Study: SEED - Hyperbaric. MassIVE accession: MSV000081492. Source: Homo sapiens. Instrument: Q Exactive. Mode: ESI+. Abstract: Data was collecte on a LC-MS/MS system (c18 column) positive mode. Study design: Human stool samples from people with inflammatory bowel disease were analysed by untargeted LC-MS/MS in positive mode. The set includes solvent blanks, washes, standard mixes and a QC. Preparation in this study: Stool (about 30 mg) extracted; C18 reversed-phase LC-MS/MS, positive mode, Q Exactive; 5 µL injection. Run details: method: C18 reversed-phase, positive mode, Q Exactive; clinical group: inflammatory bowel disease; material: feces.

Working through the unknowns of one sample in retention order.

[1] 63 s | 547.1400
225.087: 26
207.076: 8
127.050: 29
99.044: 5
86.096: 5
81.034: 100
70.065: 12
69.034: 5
[M+H]+ of C20H27N4O12P; best candidate, uncertain: Cc1cn(C2CC(O)C(COP(=O)(O)OC3CC(n4cc(C)c(=O)[nH]c4=O)OC3CO)O2)c(=O)[nH]c1=O.
Fragment ions: 69.034 = C4H5O+; 70.065 = C4H8N+; 81.034 = C5H5O+; 86.096 = C5H12N+; 99.044 = C5H7O2+; 127.050 = C5H7N2O2+; 207.076 = C10H11N2O3+; 225.087 = C10H13N2O4+

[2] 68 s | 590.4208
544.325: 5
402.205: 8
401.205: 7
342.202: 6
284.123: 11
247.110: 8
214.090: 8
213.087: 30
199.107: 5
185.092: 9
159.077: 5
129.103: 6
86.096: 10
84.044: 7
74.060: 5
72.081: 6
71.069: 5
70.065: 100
By mass alone: 159.077 C6H11N2O3+, 129.103 C6H13N2O+, 86.096 C5H12N+, 84.044 C4H6NO+, 74.060 C3H8NO+, 72.081 C4H10N+, 70.065 C4H8N+. Commonly read as 70.065 (proline immonium), though other structures fit.

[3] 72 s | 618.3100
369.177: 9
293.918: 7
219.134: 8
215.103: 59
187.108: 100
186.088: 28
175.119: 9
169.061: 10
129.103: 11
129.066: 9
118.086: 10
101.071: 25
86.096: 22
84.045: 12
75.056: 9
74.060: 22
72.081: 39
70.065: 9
By mass alone: 169.061 C7H9N2O3+, 129.103 C6H13N2O+, 129.066 C5H9N2O2+, 118.086 C5H12NO2+, 101.071 C4H9N2O+, 86.096 C5H12N+, 84.045 C4H6NO+, 75.056 C2H7N2O+, 74.060 C3H8NO+, 72.081 C4H10N+, 70.065 C4H8N+. Commonly read as 86.096 (leucine or isoleucine immonium), though other structures fit.

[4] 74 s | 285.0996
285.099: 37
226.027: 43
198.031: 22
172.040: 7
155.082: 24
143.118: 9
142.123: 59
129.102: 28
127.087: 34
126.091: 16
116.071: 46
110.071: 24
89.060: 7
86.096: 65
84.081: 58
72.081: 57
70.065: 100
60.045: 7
Best ion formula, uncertain: C13H18ClN2O3+.
Fragment ions: 60.045 = C2H6NO+; 70.065 = C4H8N+; 72.081 = C4H10N+; 84.081 = C5H10N+; 86.096 = C5H12N+; 116.071 = C5H10NO2+; 126.091 = C7H12NO+; 127.087 = C6H11N2O+; 129.102 = C6H13N2O+; 142.123 = C8H16NO+; 143.118 = C7H15N2O+; 155.082 = C7H11N2O2+; 198.031 = C9H9ClNO2+ (C4H9NO lost); 226.027 = C10H9ClNO3+ (C3H9N lost); 285.099 = C13H18ClN2O3+ precursor

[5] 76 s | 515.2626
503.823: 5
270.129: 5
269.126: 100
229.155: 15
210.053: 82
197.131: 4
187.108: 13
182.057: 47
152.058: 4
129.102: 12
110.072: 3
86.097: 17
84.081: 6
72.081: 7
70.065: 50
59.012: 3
By mass alone: 86.097 C5H12N+, 84.081 C5H10N+, 72.081 C4H10N+, 70.065 C4H8N+. Commonly read as 86.097 (leucine or isoleucine immonium), 70.065 (proline immonium), though other structures fit.

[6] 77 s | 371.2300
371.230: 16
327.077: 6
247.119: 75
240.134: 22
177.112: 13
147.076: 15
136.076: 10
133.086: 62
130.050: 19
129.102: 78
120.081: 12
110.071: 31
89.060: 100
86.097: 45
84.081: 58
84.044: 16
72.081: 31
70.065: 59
Best ion formula, uncertain: C17H31N4O5+. A better scan would help confirm this.
Fragment ions: 70.065 = C4H8N+; 72.081 = C4H10N+; 84.044 = C4H6NO+; 84.081 = C5H10N+; 86.097 = C5H12N+; 110.071 = C5H8N3+; 120.081 = C8H10N+; 129.102 = C6H13N2O+; 130.050 = C5H8NO3+; 136.076 = C8H10NO+; 147.076 = C5H11N2O3+; 240.134 = C11H18N3O3+; 371.230 = C17H31N4O5+ precursor
Ranked candidates: Glu-Lys-Leu, CC(C)CC(NC(=O)C(CCCCN)NC(=O)C(N)CCC(=O)O)C(=O)O as [M+H-H2O]+ (0.04); CC(C)CC(NC(=O)C(CCCCN)NC(=O)C1CCC(=O)N1)C(=O)O as [M+H]+ (in silico) (0.03); Glu-Lys-Ile, CCC(C)C(NC(=O)C(CCCCN)NC(=O)C(N)CCC(=O)O)C(=O)O as [M+H-H2O]+ (0.03); something else (0.90)

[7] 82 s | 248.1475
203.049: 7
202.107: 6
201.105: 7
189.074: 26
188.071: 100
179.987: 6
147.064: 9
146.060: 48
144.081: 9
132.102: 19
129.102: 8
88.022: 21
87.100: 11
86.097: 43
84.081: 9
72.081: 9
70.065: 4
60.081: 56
By mass alone: 144.081 C10H10N+, 132.102 C6H14NO2+, 129.102 C6H13N2O+, 86.097 C5H12N+, 84.081 C5H10N+, 72.081 C4H10N+, 60.081 C3H10N+. Commonly read as 86.097 (leucine or isoleucine immonium), though other structures fit.

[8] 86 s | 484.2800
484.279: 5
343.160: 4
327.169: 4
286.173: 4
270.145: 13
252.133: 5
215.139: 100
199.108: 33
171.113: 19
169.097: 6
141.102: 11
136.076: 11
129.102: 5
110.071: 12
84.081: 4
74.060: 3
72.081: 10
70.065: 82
Ranked ion formulas (unconfirmed): C27H38N3O5+ (score 0.52, explains 90%). Top candidate: [M+H]+ of C27H37N3O5. Under C27H38N3O5+: peaks explained: 270.145 C12H20N3O4+, 252.133 C12H18N3O3+, 215.139 C10H19N2O3+, 199.108 C9H15N2O3+, 171.113 C8H15N2O2+, 169.097 C8H13N2O2+, 141.102 C7H13N2O+, 136.076 C8H10NO+, 129.102 C6H13N2O+, 110.071 C5H8N3+, 84.081 C5H10N+, 72.081 C4H10N+, 70.065 C4H8N+.

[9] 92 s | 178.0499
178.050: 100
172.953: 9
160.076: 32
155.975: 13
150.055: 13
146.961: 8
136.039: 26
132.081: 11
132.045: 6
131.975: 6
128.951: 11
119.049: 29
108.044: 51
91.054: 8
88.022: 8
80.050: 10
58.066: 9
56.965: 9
Likely formula C9H7NO3 ([M+H]+, ion C9H8NO3+).
Fragment ions: 80.050 = C5H6N+ (C4H2O3 lost); 91.054 = C7H7+ (C2HNO3 lost); 108.044 = C6H6NO+ (C3H2O2 lost); 119.049 = C8H7O+ (CHNO2 lost); 132.045 = C8H6NO+ (CH2O2 lost); 136.039 = C7H6NO2+ (C2H2O lost); 150.055 = C8H8NO2+ (CO lost); 178.050 = C9H8NO3+ precursor
Ranked candidates for C9H9NO4 [M+H-H2O]+: N-Acetyl Mesalazine, CC(=O)Nc1ccc(O)c(C(=O)O)c1 (0.11); 4-acetamidosalicylic acid, CC(=O)Nc1ccc(C(=O)O)c(O)c1 (0.06); something else (0.83)

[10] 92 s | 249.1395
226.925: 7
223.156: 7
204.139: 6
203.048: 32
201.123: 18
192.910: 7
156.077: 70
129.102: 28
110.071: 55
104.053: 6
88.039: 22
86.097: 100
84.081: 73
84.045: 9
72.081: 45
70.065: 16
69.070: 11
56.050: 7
By mass alone: 129.102 C6H13N2O+, 88.039 C3H6NO2+, 86.097 C5H12N+, 84.081 C5H10N+, 84.045 C4H6NO+, 72.081 C4H10N+, 70.065 C4H8N+, 69.070 C5H9+, 56.050 C3H6N+. Commonly read as 86.097 (leucine or isoleucine immonium), 84.081 (lysine or pipecolate immonium), 70.065 (proline immonium), though other structures fit.

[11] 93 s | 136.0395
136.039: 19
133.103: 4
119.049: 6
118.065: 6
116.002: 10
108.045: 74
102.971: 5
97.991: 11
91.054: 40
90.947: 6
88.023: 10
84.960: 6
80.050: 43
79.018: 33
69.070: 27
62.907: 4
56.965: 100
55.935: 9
Best ion formula, uncertain: C7H6NO2+.

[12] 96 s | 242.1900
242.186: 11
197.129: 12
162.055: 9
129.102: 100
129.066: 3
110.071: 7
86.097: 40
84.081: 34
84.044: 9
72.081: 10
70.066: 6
By mass alone: 86.097 C5H12N+, 84.081 C5H10N+, 72.081 C4H10N+, 70.066 C4H8N+. Commonly read as 86.097 (leucine or isoleucine immonium), 84.081 (lysine or pipecolate immonium), though other structures fit.

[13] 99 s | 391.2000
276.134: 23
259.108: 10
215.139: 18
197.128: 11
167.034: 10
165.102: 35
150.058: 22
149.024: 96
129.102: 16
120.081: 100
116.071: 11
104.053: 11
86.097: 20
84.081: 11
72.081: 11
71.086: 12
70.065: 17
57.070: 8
[M+H]+ of C19H26N4O5; a weak lead is Phe-Gln-Pro, NC(=O)CCC(NC(=O)C(N)Cc1ccccc1)C(=O)N1CCCC1C(=O)O or something close to it. Likely class: Carboxylic acids and derivatives.
Fragment ions: 57.070 = C4H9+; 70.065 = C4H8N+; 71.086 = C5H11+; 72.081 = C4H10N+; 84.081 = C5H10N+; 86.097 = C5H12N+; 116.071 = C5H10NO2+; 120.081 = C8H10N+; 129.102 = C6H13N2O+; 149.024 = C8H5O3+; 165.102 = C9H13N2O+; 167.034 = C8H7O4+; 197.128 = C10H17N2O2+; 215.139 = C10H19N2O3+; 259.108 = C14H15N2O3+; 276.134 = C14H18N3O3+
Ranked candidates for C19H26N4O5 [M+H]+: Phe-Gln-Pro, NC(=O)CCC(NC(=O)C(N)Cc1ccccc1)C(=O)N1CCCC1C(=O)O (0.67); something else (0.33)

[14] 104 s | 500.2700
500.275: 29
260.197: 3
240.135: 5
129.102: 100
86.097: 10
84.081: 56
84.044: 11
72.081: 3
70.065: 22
Best ion formula, uncertain: C22H38N5O8+.
Fragment ions: 70.065 = C4H8N+; 84.044 = C4H6NO+; 84.081 = C5H10N+; 86.097 = C5H12N+; 129.102 = C6H13N2O+; 240.135 = C11H18N3O3+; 500.275 = C22H38N5O8+ precursor

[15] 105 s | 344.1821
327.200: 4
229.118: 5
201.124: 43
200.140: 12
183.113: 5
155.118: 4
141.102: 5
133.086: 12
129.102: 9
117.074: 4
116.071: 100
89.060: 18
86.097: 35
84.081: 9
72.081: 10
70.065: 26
[M+H]+ of C15H25N3O6; a weak lead is Asp-Ile-Pro, CCC(C)C(NC(=O)C(N)CC(=O)O)C(=O)N1CCCC1C(=O)O or something close to it. Likely class: Carboxylic acids and derivatives.
Fragment ions: 70.065 = C4H8N+; 72.081 = C4H10N+; 84.081 = C5H10N+; 86.097 = C5H12N+; 89.060 = C4H9O2+; 116.071 = C5H10NO2+; 129.102 = C6H13N2O+; 133.086 = C6H13O3+; 141.102 = C7H13N2O+; 183.113 = C9H15N2O2+; 200.140 = C9H18N3O2+; 201.124 = C9H17N2O3+; 229.118 = C10H17N2O4+
Ranked candidates for C15H25N3O6 [M+H]+: Asp-Ile-Pro, CCC(C)C(NC(=O)C(N)CC(=O)O)C(=O)N1CCCC1C(=O)O (0.56); Asp-Leu-Pro, CC(C)CC(NC(=O)C(N)CC(=O)O)C(=O)N1CCCC1C(=O)O (0.05); something else (0.39)

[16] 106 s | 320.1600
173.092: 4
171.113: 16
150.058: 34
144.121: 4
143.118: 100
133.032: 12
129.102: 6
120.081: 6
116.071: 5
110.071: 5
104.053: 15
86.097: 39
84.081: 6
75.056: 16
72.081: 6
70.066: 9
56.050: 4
By mass alone: 171.113 C8H15N2O2+, 143.118 C7H15N2O+, 129.102 C6H13N2O+, 120.081 C8H10N+, 116.071 C5H10NO2+, 86.097 C5H12N+, 84.081 C5H10N+, 75.056 C2H7N2O+, 72.081 C4H10N+, 70.066 C4H8N+. Commonly read as 86.097 (leucine or isoleucine immonium), though other structures fit.

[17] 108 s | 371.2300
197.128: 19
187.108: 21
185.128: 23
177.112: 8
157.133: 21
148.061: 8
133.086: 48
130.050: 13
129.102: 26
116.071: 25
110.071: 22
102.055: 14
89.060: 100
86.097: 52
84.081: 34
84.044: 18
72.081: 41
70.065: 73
Best ion formula, uncertain: C17H31N4O5+. A better scan would help confirm this.
Fragment ions: 70.065 = C4H8N+; 72.081 = C4H10N+; 84.044 = C4H6NO+; 84.081 = C5H10N+; 86.097 = C5H12N+; 102.055 = C4H8NO2+; 110.071 = C5H8N3+; 116.071 = C5H10NO2+; 129.102 = C6H13N2O+; 130.050 = C5H8NO3+; 148.061 = C5H10NO4+; 157.133 = C8H17N2O+; 185.128 = C9H17N2O2+; 187.108 = C8H15N2O3+; 197.128 = C10H17N2O2+

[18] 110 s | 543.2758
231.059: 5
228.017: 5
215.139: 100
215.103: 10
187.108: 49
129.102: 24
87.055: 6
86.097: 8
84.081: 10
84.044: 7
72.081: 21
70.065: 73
Best ion formula, uncertain: C23H39N6O9+. Another ion of the same compound would help confirm this.
Fragment ions: 70.065 = C4H8N+; 72.081 = C4H10N+; 84.044 = C4H6NO+; 84.081 = C5H10N+; 86.097 = C5H12N+; 87.055 = C3H7N2O+; 129.102 = C6H13N2O+; 187.108 = C8H15N2O3+; 215.103 = C9H15N2O4+; 215.139 = C10H19N2O3+

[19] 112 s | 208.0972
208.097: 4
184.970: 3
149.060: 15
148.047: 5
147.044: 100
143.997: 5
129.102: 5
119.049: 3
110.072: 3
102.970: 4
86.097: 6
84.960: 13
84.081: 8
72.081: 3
Best ion formula, uncertain: C11H14NO3+.
Fragment ions: 84.081 = C5H10N+; 147.044 = C9H7O2+ (C2H7NO lost); 149.060 = C9H9O2+ (C2H5NO lost); 208.097 = C11H14NO3+ precursor

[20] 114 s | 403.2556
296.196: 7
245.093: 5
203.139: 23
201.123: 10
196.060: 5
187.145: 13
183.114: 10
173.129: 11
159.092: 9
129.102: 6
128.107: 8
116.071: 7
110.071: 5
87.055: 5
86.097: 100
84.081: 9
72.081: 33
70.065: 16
Likely formula C18H34N4O6 ([M+H]+, ion C18H35N4O6+).
Fragment ions: 70.065 = C4H8N+; 72.081 = C4H10N+; 84.081 = C5H10N+; 86.097 = C5H12N+; 87.055 = C3H7N2O+; 110.071 = C5H8N3+; 116.071 = C5H10NO2+; 128.107 = C7H14NO+; 129.102 = C6H13N2O+; 159.092 = C10H11N2+; 173.129 = C8H17N2O2+; 183.114 = C9H15N2O2+; 187.145 = C9H19N2O2+; 196.060 = C9H10NO4+; 201.123 = C9H17N2O3+; 203.139 = C9H19N2O3+; 296.196 = C15H26N3O3+

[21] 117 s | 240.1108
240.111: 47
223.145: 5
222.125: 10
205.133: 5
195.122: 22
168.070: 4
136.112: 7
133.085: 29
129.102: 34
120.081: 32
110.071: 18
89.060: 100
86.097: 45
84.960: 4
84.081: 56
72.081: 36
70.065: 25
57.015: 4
Ranked ion formulas (unconfirmed): C7H19N3O4P+ (score 0.43, explains 83%). By mass alone: 136.112 C9H14N+, 129.102 C6H13N2O+, 120.081 C8H10N+, 110.071 C5H8N3+, 89.060 C4H9O2+, 86.097 C5H12N+, 84.081 C5H10N+, 72.081 C4H10N+, 70.065 C4H8N+. Commonly read as 120.081 (phenylalanine immonium), 110.071 (histidine immonium), 89.060 (polyethylene glycol unit), though other structures fit.

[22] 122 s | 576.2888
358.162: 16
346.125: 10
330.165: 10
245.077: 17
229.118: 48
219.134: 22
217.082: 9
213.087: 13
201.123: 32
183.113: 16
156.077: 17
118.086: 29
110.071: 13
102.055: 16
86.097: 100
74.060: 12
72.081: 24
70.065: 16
By mass alone: 156.077 C6H10N3O2+, 118.086 C5H12NO2+, 110.071 C5H8N3+, 102.055 C4H8NO2+, 86.097 C5H12N+, 74.060 C3H8NO+, 72.081 C4H10N+, 70.065 C4H8N+. Commonly read as 86.097 (leucine or isoleucine immonium), 70.065 (proline immonium), though other structures fit.

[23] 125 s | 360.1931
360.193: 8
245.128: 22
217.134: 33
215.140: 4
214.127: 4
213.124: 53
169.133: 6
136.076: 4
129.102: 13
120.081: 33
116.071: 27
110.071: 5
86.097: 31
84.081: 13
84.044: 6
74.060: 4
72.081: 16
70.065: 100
Likely Phe-Pro-Pro, NC(Cc1ccccc1)C(=O)N1CCCC1C(=O)N1CCCC1C(=O)O or a close isomer (C19H25N3O4, [M+H]+). Likely class: Polypeptides.
Fragment ions: 70.065 = C4H8N+; 72.081 = C4H10N+; 84.044 = C4H6NO+; 84.081 = C5H10N+; 86.097 = C5H12N+; 110.071 = C5H8N3+; 116.071 = C5H10NO2+; 120.081 = C8H10N+; 129.102 = C6H13N2O+; 169.133 = C9H17N2O+; 213.124 = C10H17N2O3+; 217.134 = C13H17N2O+; 245.128 = C14H17N2O2+; 360.193 = C19H26N3O4+ precursor
Ranked candidates for C19H25N3O4 [M+H]+: Phe-Pro-Pro, NC(Cc1ccccc1)C(=O)N1CCCC1C(=O)N1CCCC1C(=O)O (0.74); something else (0.26)

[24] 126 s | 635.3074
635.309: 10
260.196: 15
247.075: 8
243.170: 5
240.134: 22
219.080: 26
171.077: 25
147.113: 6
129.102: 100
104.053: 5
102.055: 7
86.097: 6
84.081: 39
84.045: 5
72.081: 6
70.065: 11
By mass alone: 171.077 C7H11N2O3+, 147.113 C6H15N2O2+, 129.102 C6H13N2O+, 102.055 C4H8NO2+, 86.097 C5H12N+, 84.081 C5H10N+, 72.081 C4H10N+, 70.065 C4H8N+. Commonly read as 84.081 (lysine or pipecolate immonium), though other structures fit.

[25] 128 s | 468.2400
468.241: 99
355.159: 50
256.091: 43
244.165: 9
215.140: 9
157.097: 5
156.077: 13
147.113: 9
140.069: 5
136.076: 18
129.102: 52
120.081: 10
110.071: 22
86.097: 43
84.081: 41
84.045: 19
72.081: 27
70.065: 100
By mass alone: 147.113 C6H15N2O2+, 136.076 C8H10NO+, 129.102 C6H13N2O+, 120.081 C8H10N+, 110.071 C5H8N3+, 86.097 C5H12N+, 84.081 C5H10N+, 84.045 C4H6NO+, 72.081 C4H10N+, 70.065 C4H8N+. Commonly read as 136.076 (tyrosine immonium), 110.071 (histidine immonium), 86.097 (leucine or isoleucine immonium), though other structures fit.
